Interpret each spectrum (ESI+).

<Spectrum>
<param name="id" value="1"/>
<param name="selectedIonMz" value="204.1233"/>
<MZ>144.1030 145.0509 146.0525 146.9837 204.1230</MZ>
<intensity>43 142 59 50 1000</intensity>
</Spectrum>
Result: Tentative composition C9H18NO4+. RT = 0.5 min.
Fragment ions: 144.1030: C7H14NO2+ (loss of C2H4O2); 145.0509: C6H9O4+ (loss of C3H9N); 204.1230: precursor

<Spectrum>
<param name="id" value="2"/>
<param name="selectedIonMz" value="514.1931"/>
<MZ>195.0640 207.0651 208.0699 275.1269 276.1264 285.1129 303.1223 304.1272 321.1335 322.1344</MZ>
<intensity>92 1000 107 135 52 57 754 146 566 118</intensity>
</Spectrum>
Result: [M+NH4]+ of C23H28O12; probably mycophenolic acid acyl glucuronide, COc1c(C)c2c(c(O)c1CC=C(C)CCC(=O)OC1OC(C(=O)O)C(O)C(O)C1O)C(=O)OC2 or a near isomer. RT = 4.8 min.
Ranked candidates for C23H28O12 [M+NH4]+: mycophenolic acid acyl glucuronide, COc1c(C)c2c(c(O)c1CC=C(C)CCC(=O)OC1OC(C(=O)O)C(O)C(O)C1O)C(=O)OC2: 70%; mycophenolic acid glucuronide, COc1c(C)c2c(c(OC3OC(C(=O)O)C(O)C(O)C3O)c1CC=C(C)CCC(=O)O)C(=O)OC2: 14%; something else: 16%
Fragment ions: 195.0640: C10H11O4+; 207.0651: C11H11O4+; 275.1269: C16H19O4+; 285.1129: C17H17O4+; 303.1223: C17H19O5+; 321.1335: C17H21O6+

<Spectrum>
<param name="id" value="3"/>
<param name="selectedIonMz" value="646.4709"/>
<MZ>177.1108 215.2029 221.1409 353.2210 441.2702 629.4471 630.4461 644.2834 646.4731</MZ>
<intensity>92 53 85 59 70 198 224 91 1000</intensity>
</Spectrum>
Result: Precursor loses NH3 to 629.4471. Tentative formulas, best first: C38H64NO7+, score 0.22. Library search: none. RT = 7.4 min

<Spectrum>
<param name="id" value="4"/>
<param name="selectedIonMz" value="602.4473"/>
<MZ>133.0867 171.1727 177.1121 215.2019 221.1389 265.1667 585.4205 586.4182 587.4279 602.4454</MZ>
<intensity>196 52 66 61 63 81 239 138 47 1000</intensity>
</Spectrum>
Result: Tentative composition C29H64NO11+. RT = 7.5 min.
Fragment ions: 133.0867: C6H13O3+; 177.1121: C8H17O4+; 215.2019: C13H27O2+; 221.1389: C10H21O5+; 265.1667: C12H25O6+; 585.4205: C29H61O11+ (loss of NH3); 586.4182: C28H60NO11+ (loss of CH4); 602.4454: precursor

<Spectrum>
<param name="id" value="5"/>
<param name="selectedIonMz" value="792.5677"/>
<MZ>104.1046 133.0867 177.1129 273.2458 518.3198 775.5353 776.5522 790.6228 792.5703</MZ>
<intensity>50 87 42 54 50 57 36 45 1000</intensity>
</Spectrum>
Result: Tentative composition C38H82NO15+. RT = 7.9 min.
Fragment ions: 133.0867: C6H13O3+; 177.1129: C8H17O4+; 518.3198: C22H48NO12+; 775.5353: C38H79O15+ (loss of NH3); 792.5703: precursor

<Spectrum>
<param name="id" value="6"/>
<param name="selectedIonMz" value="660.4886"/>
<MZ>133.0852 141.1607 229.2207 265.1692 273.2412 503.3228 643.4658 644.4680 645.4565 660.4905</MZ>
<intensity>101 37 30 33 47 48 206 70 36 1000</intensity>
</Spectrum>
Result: [M+NH4]+ of C32H66O12; a weak lead is CCCCCCCCCCOCCOCCOCCOCCOCCOCCOCCOCCOCCOCCOCCO or something close to it. RT = 7.9 min.
Ranked candidates for C32H66O12 [M+NH4]+: CCCCCCCCCCOCCOCCOCCOCCOCCOCCOCCOCCOCCOCCOCCO: 52%; CC(C)CCCCCCCOCCOCCOCCOCCOCCOCCOCCOCCOCCOCCOCCO: 4%; something else: 44%
Fragment ions: 133.0852: C6H13O3+; 273.2412: C16H33O3+; 643.4658: C32H67O12+ (loss of NH3); 660.4905: precursor

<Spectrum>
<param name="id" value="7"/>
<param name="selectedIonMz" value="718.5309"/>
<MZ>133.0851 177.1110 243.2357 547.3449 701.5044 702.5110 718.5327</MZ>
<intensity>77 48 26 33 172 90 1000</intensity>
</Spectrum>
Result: Tentative composition C35H76NO13+. This scan alone may not settle the call. RT = 8.3 min.
Ranked candidates for C35H72O13 [M+NH4]+: CCCCCCCCCCCOCCOCCOCCOCCOCCOCCOCCOCCOCCOCCOCCOCCO: 23%; something else: 77%
Fragment ions: 133.0851: C6H13O3+; 177.1110: C8H17O4+; 701.5044: C35H73O13+ (loss of NH3); 718.5327: precursor

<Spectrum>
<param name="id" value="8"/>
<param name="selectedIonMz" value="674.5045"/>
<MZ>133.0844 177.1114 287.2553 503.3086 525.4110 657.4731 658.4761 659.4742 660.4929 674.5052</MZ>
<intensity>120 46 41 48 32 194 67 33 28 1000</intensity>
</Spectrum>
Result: Tentative composition C33H72NO12+. RT = 8.3 min.
Fragment ions: 177.1114: C8H17O4+; 503.3086: C22H47O12+; 525.4110: C31H57O6+; 657.4731: C33H69O12+ (loss of NH3); 674.5052: precursor

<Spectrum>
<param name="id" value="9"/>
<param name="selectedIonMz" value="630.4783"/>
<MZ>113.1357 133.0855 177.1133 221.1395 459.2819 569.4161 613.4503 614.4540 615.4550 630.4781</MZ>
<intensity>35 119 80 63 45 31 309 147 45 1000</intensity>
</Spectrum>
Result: Tentative composition C31H68NO11+. This scan alone may not settle the call. RT = 8.4 min.
Fragment ions: 133.0855: C6H13O3+; 177.1133: C8H17O4+; 221.1395: C10H21O5+; 459.2819: C20H43O11+; 613.4503: C31H65O11+ (loss of NH3); 630.4781: precursor

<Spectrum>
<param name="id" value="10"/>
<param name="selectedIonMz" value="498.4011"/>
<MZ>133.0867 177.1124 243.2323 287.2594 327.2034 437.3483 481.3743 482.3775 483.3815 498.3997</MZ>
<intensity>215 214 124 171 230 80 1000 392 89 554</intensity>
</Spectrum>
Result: Ion C25H56NO8+, likely [M+NH4]+ of C25H52O8; structure open. RT = 8.4 min.
Ranked candidates for C25H52O8 [M+NH4]+: CCCCCCCCCCCOCCOCCOCCOCCOCCOCCOCCO: 50%; something else: 50%
Fragment ions: 133.0867: C6H13O3+; 177.1124: C8H17O4+; 243.2323: C15H31O2+; 327.2034: C14H31O8+; 437.3483: C23H49O7+ (loss of C2H7NO); 481.3743: C25H53O8+ (loss of NH3); 498.3997: precursor

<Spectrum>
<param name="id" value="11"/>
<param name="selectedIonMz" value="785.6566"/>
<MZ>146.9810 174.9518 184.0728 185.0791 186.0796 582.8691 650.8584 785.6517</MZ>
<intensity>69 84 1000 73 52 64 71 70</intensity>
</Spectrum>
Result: Probably SM 40:2;O2, C45H89N2O6P, as [M+H]+. RT = 9.9 min

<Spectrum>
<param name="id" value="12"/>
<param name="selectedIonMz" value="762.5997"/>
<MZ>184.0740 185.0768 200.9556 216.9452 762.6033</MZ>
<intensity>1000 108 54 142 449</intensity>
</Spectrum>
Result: Ion C42H85NO8P+, likely [M+H]+ of C42H84NO8P; structure open. Class: Glycerophospholipids. RT = 11.1 min

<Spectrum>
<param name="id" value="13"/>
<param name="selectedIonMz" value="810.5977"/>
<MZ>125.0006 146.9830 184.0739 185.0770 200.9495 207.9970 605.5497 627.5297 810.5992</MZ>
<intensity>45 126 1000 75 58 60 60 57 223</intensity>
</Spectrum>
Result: Ion C46H85NO8P+, likely [M+H]+ of C46H84NO8P; structure open. Class: Glycerophospholipids. This scan alone may not settle the call. RT = 11.2 min.
Fragment ions: 125.0006: C2H6O4P+; 146.9830: C4H4O4P+; 605.5497: C39H73O4+; 810.5992: precursor

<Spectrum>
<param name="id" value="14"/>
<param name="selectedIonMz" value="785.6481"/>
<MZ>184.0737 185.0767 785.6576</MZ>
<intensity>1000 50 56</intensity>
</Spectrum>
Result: Probably SM 40:2;O2, C45H89N2O6P, as [M+H]+. This scan alone may not settle the call. RT = 11.4 min

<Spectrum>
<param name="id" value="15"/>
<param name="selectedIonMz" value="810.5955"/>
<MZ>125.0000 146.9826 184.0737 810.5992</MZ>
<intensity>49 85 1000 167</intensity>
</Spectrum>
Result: Ion C46H85NO8P+, likely [M+H]+ of C46H84NO8P; structure open. RT = 11.7 min.
Fragment ions: 125.0000: C2H6O4P+; 810.5992: precursor

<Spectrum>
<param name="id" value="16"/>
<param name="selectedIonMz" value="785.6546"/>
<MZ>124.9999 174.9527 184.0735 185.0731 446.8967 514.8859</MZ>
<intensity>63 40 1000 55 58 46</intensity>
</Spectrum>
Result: Probably SM 40:2;O2, C45H89N2O6P, as [M+H]+. RT = 11.9 min

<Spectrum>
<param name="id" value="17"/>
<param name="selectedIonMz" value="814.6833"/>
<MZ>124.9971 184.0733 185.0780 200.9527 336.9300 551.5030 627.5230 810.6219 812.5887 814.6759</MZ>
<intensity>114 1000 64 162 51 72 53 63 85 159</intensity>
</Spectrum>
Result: Ion C46H93N3O6P+, likely [M+NH4]+ of C46H89N2O6P; structure open. RT = 13.4 min.
Fragment ions: 124.9971: C4HN2O3+; 627.5230: C36H72N2O4P+; 814.6759: precursor

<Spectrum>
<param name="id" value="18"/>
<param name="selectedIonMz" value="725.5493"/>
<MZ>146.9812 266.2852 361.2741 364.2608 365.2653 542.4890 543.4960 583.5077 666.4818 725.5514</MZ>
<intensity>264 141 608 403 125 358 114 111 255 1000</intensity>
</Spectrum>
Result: Precursor loses C3H9N to 666.4818. No formula scored well. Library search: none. RT = 16.1 min

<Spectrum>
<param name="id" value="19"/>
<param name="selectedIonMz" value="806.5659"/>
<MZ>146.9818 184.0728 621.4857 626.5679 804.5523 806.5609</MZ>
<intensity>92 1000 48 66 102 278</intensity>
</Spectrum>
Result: Probably PC 38:6, C46H80NO8P, as [M+H]+. RT = 16.3 min

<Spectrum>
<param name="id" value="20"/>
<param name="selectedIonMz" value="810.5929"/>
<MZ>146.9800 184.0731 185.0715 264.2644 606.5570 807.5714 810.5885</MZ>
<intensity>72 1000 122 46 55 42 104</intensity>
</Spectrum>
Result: Ion C46H85NO8P+, likely [M+H]+ of C46H84NO8P; structure open. This scan alone may not settle the call. RT = 16.7 min

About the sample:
Organism: Homo sapiens
MS platform: maXis
Clinical group: cystic fibrosis
Material: lung tissue
Extract: ethyl acetate:methanol:water 2:2:1
Title: Cystic Fibrosis Human lung tissue
Keywords: cystic fibrosis, human tissue, lung
MassIVE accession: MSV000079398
